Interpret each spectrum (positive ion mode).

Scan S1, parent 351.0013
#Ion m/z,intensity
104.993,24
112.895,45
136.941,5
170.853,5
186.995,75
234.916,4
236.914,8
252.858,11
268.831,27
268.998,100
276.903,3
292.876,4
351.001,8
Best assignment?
Likely salt cluster ion: C8H12O8Na5+. Elutes at 23 s.

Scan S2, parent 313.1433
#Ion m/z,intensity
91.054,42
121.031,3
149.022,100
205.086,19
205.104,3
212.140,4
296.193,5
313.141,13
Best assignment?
[M+H]+ of C19H20O4; probably Benzyl butyl phthalate, CCCCOC(=O)c1ccccc1C(=O)OCc1ccccc1 or a near isomer. Likely class: Benzene and substituted derivatives. Elutes at 9 s.
Peak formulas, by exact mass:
91.054: C7H7+
149.022: C8H5O3+
205.086: C12H13O3+
313.141: precursor
Possible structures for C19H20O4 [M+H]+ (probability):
0.44 Benzyl butyl phthalate, CCCCOC(=O)c1ccccc1C(=O)OCc1ccccc1
0.56 not listed

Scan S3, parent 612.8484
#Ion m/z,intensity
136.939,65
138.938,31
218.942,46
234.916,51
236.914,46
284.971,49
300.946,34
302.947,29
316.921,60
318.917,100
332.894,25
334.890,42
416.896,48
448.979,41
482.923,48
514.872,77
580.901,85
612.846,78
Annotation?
Likely inorganic or metal-containing ion. Elutes at 24 s.

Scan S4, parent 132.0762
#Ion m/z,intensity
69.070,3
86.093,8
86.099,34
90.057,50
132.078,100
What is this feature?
Tentative composition C4H10N3O2+. This scan alone may not settle the call. Elutes at 22 s.

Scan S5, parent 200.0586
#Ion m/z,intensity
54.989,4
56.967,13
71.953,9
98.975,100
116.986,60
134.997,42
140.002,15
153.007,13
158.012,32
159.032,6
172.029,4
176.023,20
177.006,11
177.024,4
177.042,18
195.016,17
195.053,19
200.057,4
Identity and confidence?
Likely calcium adduct ion: CaC7H14NO3+. Elutes at 12 s.

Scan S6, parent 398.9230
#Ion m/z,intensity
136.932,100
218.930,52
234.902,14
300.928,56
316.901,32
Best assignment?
Likely inorganic or metal-containing ion. Elutes at 24 s.

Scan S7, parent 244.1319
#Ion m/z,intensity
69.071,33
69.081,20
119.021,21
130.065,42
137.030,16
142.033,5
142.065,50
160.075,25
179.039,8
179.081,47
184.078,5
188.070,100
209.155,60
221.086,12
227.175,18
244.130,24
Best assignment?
Likely formula C15H17NO2 ([M+H]+, ion C15H18NO2+). This scan alone may not settle the call. Elutes at 29 s.
Peak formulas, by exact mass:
69.071: C5H9+
130.065: C9H8N+
142.065: C10H8N+
160.075: C10H10NO+ loss of C5H8O
188.070: C11H10NO2+ loss of C4H8

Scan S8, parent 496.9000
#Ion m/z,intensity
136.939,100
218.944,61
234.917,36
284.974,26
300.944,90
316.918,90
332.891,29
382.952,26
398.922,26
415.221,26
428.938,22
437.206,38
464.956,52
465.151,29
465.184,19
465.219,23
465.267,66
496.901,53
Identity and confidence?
Likely inorganic or metal-containing ion. This scan alone may not settle the call. Elutes at 28 s.

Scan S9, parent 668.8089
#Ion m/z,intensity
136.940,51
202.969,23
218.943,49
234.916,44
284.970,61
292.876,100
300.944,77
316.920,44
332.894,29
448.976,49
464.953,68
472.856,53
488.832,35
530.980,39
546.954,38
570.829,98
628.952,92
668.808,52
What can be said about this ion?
Likely inorganic or metal-containing ion. This scan alone may not settle the call. Elutes at 25 s.

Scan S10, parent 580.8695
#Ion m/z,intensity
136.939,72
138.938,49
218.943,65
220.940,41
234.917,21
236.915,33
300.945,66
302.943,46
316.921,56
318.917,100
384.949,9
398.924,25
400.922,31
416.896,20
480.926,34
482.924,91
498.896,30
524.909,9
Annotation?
Likely inorganic or metal-containing ion. Elutes at 24 s.

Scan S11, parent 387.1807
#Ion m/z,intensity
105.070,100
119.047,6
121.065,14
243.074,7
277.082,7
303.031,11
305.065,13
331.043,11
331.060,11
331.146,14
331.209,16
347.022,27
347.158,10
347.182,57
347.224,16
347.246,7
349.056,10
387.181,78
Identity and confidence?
Likely formula C22H26O6 ([M+H]+, ion C22H27O6+). Elutes at 30 s.

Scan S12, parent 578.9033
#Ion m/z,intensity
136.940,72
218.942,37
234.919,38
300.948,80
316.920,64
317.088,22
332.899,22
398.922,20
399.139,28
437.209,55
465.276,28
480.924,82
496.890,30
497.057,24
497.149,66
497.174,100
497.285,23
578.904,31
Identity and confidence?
Likely inorganic or metal-containing ion. This scan alone may not settle the call. Elutes at 29 s.

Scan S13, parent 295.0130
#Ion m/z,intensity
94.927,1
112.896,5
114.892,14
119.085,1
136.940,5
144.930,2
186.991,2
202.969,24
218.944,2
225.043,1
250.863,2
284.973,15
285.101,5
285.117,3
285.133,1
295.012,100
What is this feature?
Likely inorganic or metal-containing ion. Elutes at 27 s.

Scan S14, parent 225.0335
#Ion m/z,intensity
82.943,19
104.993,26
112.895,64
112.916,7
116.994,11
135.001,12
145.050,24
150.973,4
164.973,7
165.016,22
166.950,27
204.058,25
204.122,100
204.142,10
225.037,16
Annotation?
Likely inorganic or metal-containing ion. This scan alone may not settle the call. Elutes at 22 s.

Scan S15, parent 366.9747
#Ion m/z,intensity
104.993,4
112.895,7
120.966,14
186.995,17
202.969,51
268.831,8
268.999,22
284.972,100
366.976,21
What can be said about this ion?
Likely inorganic or metal-containing ion. Elutes at 23 s.

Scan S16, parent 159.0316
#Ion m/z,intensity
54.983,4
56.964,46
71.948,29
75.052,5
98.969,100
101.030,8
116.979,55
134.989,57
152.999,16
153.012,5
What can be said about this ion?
Likely inorganic or metal-containing ion. Elutes at 8 s.

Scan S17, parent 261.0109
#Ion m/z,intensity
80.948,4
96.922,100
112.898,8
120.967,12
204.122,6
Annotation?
Likely inorganic or metal-containing ion. Elutes at 22 s.

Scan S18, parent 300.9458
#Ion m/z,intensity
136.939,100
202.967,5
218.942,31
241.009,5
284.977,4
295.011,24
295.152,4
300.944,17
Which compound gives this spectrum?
Likely inorganic or metal-containing ion. Elutes at 27 s.

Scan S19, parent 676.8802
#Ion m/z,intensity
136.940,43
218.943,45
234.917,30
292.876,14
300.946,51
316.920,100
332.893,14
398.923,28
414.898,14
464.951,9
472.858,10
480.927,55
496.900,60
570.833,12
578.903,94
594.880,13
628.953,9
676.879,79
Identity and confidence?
Likely inorganic or metal-containing ion. Elutes at 25 s.

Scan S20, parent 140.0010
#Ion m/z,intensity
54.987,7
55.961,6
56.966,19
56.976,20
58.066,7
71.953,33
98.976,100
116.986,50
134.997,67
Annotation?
Likely inorganic or metal-containing ion. Elutes at 12 s.

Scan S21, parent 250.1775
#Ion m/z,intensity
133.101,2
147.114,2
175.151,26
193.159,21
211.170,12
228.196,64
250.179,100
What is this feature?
Ion formula C13H25NNaO2+; adduct and structure open. Another ion of the same compound would help confirm this. Elutes at 32 s.

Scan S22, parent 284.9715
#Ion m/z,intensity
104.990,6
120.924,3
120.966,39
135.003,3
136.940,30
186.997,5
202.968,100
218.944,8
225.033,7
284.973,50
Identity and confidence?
Likely salt cluster ion: C6H9O6Na3K+. Elutes at 27 s.

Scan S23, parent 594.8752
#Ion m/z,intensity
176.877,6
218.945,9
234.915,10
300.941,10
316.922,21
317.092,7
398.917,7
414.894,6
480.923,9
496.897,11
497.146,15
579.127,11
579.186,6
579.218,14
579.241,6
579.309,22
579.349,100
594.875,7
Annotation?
Likely inorganic or metal-containing ion. This scan alone may not settle the call. Elutes at 29 s.

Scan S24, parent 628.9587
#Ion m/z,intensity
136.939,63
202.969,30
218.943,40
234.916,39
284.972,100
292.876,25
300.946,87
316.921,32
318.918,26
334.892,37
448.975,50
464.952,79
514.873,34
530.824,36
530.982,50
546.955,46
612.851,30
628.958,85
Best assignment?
Likely inorganic or metal-containing ion. Elutes at 25 s.

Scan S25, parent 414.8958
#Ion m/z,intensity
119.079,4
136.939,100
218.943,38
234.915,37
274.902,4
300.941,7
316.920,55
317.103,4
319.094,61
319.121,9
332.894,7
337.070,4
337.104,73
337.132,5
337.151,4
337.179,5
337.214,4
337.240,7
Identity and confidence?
Likely inorganic or metal-containing ion. Elutes at 28 s.

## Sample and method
Organism or sample type: Mus musculus
Preparation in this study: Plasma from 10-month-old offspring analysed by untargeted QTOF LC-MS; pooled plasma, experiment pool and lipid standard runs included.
This injection: material: plasma; treatment: maternal Western high-fat diet, no BPA; time: 10 months
Title: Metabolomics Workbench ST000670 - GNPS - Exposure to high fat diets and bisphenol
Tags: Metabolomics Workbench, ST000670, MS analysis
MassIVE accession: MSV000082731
